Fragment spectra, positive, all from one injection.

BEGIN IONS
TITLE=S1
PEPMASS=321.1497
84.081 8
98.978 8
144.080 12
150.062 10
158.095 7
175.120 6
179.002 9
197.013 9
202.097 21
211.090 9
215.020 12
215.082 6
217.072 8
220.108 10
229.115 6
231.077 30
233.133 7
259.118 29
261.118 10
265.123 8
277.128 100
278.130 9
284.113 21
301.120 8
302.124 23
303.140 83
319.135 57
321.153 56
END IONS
Mass differences fit H2O to 303.140. Small ions: 84.081 C5H10N+. Formula: undetermined. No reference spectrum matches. Elutes at 1.6 min.

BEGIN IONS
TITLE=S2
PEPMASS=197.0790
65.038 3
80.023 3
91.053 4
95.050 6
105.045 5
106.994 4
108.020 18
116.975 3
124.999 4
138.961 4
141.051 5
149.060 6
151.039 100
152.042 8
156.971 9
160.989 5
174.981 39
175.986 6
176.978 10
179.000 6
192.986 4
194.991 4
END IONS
Best ion formula, uncertain: C10H13O4+. Elutes at 2.2 min.
Assigned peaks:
  m/z 151.039 C8H7O3+ loss of C2H6O
  m/z 149.060 C9H9O2+ loss of CH4O2
  m/z 95.050 C6H7O+
  m/z 91.053 C7H7+
Possible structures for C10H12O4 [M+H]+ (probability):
  0.29 Ethyl vanillate, CCOC(=O)c1ccc(O)c(OC)c1
  0.71 other

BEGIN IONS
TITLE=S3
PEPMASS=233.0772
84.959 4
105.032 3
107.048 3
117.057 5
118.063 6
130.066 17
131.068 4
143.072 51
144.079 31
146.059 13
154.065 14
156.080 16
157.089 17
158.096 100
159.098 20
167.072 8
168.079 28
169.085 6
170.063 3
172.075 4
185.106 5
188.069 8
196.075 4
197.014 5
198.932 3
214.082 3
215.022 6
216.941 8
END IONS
Best ion formula, uncertain: C11H14NaO4+. This ion alone may not settle the call. Some main peaks are unassigned, so the spectrum may be mixed. Elutes at 1.6 min.

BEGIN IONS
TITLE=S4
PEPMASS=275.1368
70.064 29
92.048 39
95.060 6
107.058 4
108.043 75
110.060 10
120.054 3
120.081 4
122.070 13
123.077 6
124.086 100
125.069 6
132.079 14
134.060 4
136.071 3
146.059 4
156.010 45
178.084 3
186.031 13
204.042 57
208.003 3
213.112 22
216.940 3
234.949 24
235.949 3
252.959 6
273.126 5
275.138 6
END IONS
Best ion formula, uncertain: C15H19N2O3+. A better scan would help confirm this. Elutes at 2.5 min.

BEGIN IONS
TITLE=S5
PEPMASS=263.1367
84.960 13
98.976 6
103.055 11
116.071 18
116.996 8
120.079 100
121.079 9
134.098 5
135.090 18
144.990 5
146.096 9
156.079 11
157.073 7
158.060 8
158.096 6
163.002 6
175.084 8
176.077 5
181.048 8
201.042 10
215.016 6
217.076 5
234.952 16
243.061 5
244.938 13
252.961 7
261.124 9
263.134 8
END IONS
Best ion formula, uncertain: C14H19N2O3+. Elutes at 2.3 min.
Assigned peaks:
  m/z 158.096 C11H12N+
  m/z 158.060 C10H8NO+
  m/z 156.079 C11H10N+
  m/z 146.096 C10H12N+
  m/z 135.090 C8H11N2+
  m/z 134.098 C9H12N+
  m/z 120.079 C8H10N+
  m/z 116.071 C5H10NO2+
  m/z 103.055 C8H7+

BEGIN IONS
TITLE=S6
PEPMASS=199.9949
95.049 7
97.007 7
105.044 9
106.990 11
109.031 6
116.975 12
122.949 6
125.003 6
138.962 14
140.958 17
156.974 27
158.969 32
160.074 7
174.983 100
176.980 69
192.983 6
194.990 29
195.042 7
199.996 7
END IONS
Likely inorganic or metal-containing ion. Elutes at 2.0 min.

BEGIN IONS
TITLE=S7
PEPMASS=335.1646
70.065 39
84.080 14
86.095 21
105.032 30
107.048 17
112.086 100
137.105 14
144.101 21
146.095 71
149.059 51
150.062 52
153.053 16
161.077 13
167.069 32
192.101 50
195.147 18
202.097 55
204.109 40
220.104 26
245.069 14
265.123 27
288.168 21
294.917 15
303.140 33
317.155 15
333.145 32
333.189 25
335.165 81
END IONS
Mass differences fit H2O to 317.155, CH4O to 303.140. Small ions: 86.095 C5H12N+, 84.080 C5H10N+, 70.065 C4H8N+. Often a marker: 86.095 (leucine or isoleucine immonium), 70.065 (proline immonium); isomers are possible. Formula: undetermined. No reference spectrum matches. Elutes at 2.4 min.

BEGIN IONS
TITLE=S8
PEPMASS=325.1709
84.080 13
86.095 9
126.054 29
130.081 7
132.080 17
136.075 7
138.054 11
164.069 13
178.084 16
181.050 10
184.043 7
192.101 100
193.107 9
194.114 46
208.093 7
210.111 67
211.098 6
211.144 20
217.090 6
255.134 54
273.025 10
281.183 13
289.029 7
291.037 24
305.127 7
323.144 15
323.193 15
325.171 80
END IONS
Reads as calcium adduct ion (CaC16H31NOS+). Elutes at 2.3 min.

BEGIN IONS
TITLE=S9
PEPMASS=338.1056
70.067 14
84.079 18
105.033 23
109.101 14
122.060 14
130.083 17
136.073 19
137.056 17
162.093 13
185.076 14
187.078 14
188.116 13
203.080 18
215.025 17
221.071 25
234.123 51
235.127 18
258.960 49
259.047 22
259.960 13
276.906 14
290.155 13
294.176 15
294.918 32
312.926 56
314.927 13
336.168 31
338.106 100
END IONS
Small ions: 109.101 C8H13+, 84.079 C5H10N+. Often a marker: 84.079 (lysine or pipecolate immonium); isomers are possible. Formula: undetermined. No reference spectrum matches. Elutes at 2.1 min.

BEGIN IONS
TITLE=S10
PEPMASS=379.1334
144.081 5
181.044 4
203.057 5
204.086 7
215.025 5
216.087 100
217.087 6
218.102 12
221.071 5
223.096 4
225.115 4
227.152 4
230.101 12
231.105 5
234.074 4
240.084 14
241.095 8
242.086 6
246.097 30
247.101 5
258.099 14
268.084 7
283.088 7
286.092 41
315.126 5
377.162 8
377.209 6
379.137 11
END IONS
C15H19N6O6+; most likely C15H18N6O6 as [M+H]+. No structure assigned. A better scan would help confirm this. Elutes at 2.1 min.
Assigned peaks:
  m/z 379.137 C15H19N6O6+ precursor
  m/z 286.092 C13H12N5O3+ loss of C2H7NO3
  m/z 268.084 C13H10N5O2+
  m/z 242.086 C8H12N5O4+
  m/z 240.084 C11H14NO5+
  m/z 203.057 C9H7N4O2+
  m/z 144.081 C10H10N+
Possible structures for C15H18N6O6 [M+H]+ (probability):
  0.18 COC(=O)NC(C(=O)O)C(O)Cc1c(C)nc2n(C)c3nc[nH]c3c(=O)n12 (in silico)
  0.82 other

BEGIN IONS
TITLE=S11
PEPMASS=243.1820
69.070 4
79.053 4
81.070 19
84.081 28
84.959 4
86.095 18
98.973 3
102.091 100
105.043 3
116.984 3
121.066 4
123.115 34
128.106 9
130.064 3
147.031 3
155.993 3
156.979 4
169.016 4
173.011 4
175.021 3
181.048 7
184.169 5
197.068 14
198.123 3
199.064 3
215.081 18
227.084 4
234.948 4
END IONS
Small ions: 86.095 C5H12N+, 84.081 C5H10N+. Often a marker: 86.095 (leucine or isoleucine immonium), 84.081 (lysine or pipecolate immonium); isomers are possible. Formula: undetermined. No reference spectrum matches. Elutes at 1.6 min.

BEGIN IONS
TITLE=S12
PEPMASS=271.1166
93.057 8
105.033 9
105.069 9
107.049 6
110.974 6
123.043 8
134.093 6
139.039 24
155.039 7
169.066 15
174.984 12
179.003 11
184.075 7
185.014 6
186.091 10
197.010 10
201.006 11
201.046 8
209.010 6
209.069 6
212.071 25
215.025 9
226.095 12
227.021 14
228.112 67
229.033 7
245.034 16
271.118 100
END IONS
Best ion formula, uncertain: C14H15N4O2+. A better scan would help confirm this. Elutes at 1.6 min.
Assigned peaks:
  m/z 271.118 C14H15N4O2+ precursor
  m/z 228.112 C13H14N3O+ loss of HNCO
  m/z 226.095 C13H12N3O+ loss of CH3NO
  m/z 212.071 C13H10NO2+ loss of CH5N3
  m/z 209.069 C13H9N2O+ loss of CH6N2O
  m/z 186.091 C12H12NO+ loss of C2H3N3O
  m/z 184.075 C12H10NO+ loss of C2H5N3O
  m/z 169.066 C12H9O+
  m/z 123.043 C7H7O2+
  m/z 107.049 C7H7O+
  m/z 105.069 C8H9+
  m/z 105.033 C7H5O+

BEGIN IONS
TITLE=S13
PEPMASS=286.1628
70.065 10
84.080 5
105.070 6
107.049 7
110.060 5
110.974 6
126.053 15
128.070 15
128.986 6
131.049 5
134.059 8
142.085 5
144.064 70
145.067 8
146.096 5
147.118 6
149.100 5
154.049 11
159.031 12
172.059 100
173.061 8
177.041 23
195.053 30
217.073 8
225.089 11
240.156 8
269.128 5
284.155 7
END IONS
C14H24NO5+; most likely C14H23NO5 as [M+H]+. No structure assigned. Likely class: Carboxylic acids and derivatives. A better scan would help confirm this. Elutes at 2.7 min.
Assigned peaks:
  m/z 240.156 C13H22NO3+ loss of CH2O2
  m/z 172.059 C7H10NO4+
  m/z 154.049 C7H8NO3+
  m/z 146.096 C10H12N+
  m/z 144.064 C6H10NO3+
  m/z 142.085 C7H12NO2+
  m/z 134.059 C8H8NO+
  m/z 131.049 C9H7O+
  m/z 128.070 C6H10NO2+
  m/z 110.060 C6H8NO+
  m/z 107.049 C7H7O+
  m/z 105.070 C8H9+
  m/z 84.080 C5H10N+
  m/z 70.065 C4H8N+

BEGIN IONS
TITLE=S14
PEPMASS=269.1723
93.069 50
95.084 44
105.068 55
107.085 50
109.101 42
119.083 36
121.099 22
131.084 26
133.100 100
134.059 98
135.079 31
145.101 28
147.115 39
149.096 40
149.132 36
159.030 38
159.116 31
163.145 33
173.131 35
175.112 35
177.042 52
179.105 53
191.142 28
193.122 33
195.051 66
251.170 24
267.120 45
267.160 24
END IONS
C15H25O4+; most likely C15H24O4 as [M+H]+. No structure assigned. Elutes at 2.6 min.
Assigned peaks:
  m/z 193.122 C12H17O2+ loss of C3H8O2
  m/z 191.142 C13H19O+ loss of C2H6O3
  m/z 179.105 C11H15O2+ loss of C4H10O2
  m/z 175.112 C12H15O+ loss of C3H10O3
  m/z 173.131 C13H17+ loss of C2H8O4
  m/z 159.116 C12H15+
  m/z 149.132 C11H17+
  m/z 149.096 C10H13O+
  m/z 147.115 C11H15+
  m/z 145.101 C11H13+
  m/z 135.079 C9H11O+
  m/z 133.100 C10H13+
  m/z 131.084 C10H11+
  m/z 109.101 C8H13+
  m/z 107.085 C8H11+
  m/z 105.068 C8H9+
  m/z 95.084 C7H11+
  m/z 93.069 C7H9+

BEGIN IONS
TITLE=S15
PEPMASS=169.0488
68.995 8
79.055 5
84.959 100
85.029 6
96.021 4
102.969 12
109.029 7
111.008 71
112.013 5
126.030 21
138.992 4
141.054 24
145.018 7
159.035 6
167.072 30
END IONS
Composition C8H9O4+; not identified further. Some main peaks are unassigned, so the spectrum may be mixed. Elutes at 1.7 min.

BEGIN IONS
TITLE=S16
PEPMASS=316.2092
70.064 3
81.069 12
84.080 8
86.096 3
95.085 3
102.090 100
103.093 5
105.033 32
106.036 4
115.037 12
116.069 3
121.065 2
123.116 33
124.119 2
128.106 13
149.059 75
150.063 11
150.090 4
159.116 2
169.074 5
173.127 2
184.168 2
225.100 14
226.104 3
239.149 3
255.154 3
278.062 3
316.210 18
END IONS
C16H30NO5+; most likely C16H29NO5 as [M+H]+. No structure assigned. Elutes at 2.3 min.
Assigned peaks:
  m/z 316.210 C16H30NO5+ precursor
  m/z 150.090 C9H12NO+
  m/z 149.059 C9H9O2+
  m/z 128.106 C7H14NO+
  m/z 123.116 C9H15+
  m/z 105.033 C7H5O+
  m/z 102.090 C5H12NO+
  m/z 84.080 C5H10N+
  m/z 81.069 C6H9+
Possible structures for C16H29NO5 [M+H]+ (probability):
  0.21 COC(=O)CCC(=O)OCCN1C(C)(C)CC(O)CC1(C)C
  0.06 COC(=O)CCC(=O)OC1CC(C)(C)N(CCO)C(C)(C)C1 (in silico)
  0.73 other

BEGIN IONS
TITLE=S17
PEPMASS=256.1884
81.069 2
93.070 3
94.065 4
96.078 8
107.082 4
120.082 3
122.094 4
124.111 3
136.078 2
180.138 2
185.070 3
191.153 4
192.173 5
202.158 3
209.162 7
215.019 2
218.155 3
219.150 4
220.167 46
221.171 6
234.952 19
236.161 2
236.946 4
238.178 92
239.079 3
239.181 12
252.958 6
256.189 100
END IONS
C14H26NO3+; most likely C14H25NO3 as [M+H]+. No structure assigned. Elutes at 2.3 min.
Assigned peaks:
  m/z 256.189 C14H26NO3+ precursor
  m/z 238.178 C14H24NO2+ loss of H2O
  m/z 220.167 C14H22NO+ loss of 2 H2O
  m/z 192.173 C13H22N+ loss of CH2O2 + H2O
  m/z 122.094 C8H12N+

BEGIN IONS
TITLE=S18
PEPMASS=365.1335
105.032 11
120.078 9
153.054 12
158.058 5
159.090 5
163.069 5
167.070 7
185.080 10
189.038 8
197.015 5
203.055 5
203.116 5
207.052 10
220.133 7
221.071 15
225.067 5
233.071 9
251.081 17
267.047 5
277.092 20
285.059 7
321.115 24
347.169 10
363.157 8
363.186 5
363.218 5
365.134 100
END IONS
Best ion formula, uncertain: C20H22NaO5+. This ion alone may not settle the call. Elutes at 2.1 min.

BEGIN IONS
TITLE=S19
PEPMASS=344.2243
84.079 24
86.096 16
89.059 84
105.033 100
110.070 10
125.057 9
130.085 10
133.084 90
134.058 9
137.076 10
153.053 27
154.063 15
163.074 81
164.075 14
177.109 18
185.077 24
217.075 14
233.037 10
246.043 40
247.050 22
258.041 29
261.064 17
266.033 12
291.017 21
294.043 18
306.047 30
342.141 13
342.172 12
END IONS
Best ion formula, uncertain: C14H34NO8+. Elutes at 2.5 min.
Assigned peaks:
  m/z 163.074 C10H11O2+
  m/z 153.053 C8H9O3+
  m/z 133.084 C6H13O3+
  m/z 105.033 C7H5O+
  m/z 89.059 C4H9O2+

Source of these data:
Source: Homo sapiens
Mass spectrometer: impact
Study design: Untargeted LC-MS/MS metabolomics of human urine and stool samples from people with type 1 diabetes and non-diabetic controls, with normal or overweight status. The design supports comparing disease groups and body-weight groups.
Material: Urine
Method: C18 RP-UHPLC, positive mode, Bruker Maxis Impact
Study: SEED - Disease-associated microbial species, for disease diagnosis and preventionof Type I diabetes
